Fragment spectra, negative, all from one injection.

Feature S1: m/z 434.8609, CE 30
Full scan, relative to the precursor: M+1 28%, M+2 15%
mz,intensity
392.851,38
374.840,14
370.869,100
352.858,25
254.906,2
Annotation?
Reads as inorganic or metal-containing ion. Confidence 0.80. Elutes at 0.0 min.

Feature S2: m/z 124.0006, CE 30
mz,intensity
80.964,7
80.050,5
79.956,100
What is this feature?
Reads as inorganic or metal-containing ion. A better scan would help confirm this. Confidence 0.78. Elutes at 0.1 min.

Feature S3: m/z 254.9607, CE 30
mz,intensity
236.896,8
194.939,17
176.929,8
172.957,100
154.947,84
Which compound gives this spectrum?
Reads as inorganic or metal-containing ion. Confidence 0.80. The spectrum may be mixed. Elutes at 0.1 min.

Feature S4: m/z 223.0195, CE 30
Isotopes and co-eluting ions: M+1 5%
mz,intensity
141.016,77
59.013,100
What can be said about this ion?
Likely salt cluster ion: C6H9O6Na2-. Confidence 0.97. Elutes at 0.1 min.

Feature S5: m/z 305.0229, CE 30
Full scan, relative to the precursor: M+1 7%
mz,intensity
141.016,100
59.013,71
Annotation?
Likely salt cluster ion: C8H12O8Na3-. Confidence 0.97. Elutes at 0.1 min.

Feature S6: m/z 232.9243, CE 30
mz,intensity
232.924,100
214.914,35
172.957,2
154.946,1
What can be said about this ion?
Reads as inorganic or metal-containing ion. Confidence 0.80. Elutes at 0.1 min.

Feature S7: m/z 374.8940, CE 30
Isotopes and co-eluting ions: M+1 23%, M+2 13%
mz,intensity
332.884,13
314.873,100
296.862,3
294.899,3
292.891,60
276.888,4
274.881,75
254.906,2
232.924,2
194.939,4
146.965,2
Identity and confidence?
Reads as inorganic or metal-containing ion. Confidence 0.80. Elutes at 0.2 min.

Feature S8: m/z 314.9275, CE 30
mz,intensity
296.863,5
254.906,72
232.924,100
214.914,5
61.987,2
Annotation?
Reads as inorganic or metal-containing ion. Confidence 0.80. Elutes at 0.3 min.

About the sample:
Organism or sample type: Mus musculus
Instrument: Thermo Q Exactive HF-X Orbitrap
Study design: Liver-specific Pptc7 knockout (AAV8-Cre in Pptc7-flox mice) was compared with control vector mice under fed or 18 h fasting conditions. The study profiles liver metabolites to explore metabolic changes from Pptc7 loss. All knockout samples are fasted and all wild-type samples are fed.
Method: HILIC negative mode
Material: Liver
Genotype: hepatic Pptc7 knockout
Treatment: fasting 18 h
Extract: acetonitrile/methanol/water 4/4/2
Study: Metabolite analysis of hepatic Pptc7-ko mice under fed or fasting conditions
